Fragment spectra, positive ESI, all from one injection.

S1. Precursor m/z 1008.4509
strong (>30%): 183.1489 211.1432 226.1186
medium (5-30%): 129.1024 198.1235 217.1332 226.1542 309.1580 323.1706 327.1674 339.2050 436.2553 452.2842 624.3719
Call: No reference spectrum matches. No confident formula. tR 302 s.

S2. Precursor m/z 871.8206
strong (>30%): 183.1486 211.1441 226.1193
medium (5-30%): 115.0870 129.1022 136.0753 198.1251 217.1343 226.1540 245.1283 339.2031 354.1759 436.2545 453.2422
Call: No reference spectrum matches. No confident formula. Fragments with one fitting formula: 115.0870 C5H11N2O+. tR 305 s.

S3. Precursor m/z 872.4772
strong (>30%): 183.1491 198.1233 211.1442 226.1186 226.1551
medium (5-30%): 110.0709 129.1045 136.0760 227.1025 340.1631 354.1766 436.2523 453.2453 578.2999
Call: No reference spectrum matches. No confident formula. Fragments with one fitting formula: 110.0709 C5H8N3+. tR 301 s.

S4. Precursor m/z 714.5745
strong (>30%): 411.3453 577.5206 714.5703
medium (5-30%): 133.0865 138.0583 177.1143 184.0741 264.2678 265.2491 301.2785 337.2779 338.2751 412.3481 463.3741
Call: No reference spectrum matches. No confident formula. tR 519 s.

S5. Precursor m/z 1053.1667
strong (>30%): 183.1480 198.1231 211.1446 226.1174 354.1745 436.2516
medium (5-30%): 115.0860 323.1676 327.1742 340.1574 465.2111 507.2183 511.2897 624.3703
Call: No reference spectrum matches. No confident formula. Fragments with one fitting formula: 115.0860 C5H11N2O+. tR 306 s.

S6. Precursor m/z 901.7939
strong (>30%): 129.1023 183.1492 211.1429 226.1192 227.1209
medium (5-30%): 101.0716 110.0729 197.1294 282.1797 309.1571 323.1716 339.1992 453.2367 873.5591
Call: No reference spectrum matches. No confident formula. Fragments with one fitting formula: 101.0716 C4H9N2O+. tR 316 s.

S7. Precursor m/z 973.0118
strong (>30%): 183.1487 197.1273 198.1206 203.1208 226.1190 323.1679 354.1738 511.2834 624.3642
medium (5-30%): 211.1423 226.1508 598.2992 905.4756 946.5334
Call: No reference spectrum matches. No confident formula. tR 317 s.

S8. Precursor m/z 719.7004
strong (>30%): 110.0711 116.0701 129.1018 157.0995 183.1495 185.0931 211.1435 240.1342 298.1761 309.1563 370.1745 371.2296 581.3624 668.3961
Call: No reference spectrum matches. No confident formula. Fragments with one fitting formula: 116.0701 C5H10NO2+, 110.0711 C5H8N3+. tR 202 s.

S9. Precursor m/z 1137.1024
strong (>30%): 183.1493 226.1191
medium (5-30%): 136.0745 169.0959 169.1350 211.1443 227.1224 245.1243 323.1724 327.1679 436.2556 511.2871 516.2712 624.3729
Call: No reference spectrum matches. No confident formula. Fragments with one fitting formula: 169.1350 C9H17N2O+. tR 302 s.

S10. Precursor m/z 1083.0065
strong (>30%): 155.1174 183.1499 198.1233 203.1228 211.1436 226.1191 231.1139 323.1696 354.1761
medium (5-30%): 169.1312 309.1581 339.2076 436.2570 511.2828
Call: Tentative composition C70H132NO6+. tR 307 s.

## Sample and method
Organism or sample type: Homo sapiens
Instrument: maXis
Method: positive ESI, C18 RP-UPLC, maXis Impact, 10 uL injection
Clinical group: healthy
Extract: methanol-water (4:1)
Material: breast milk
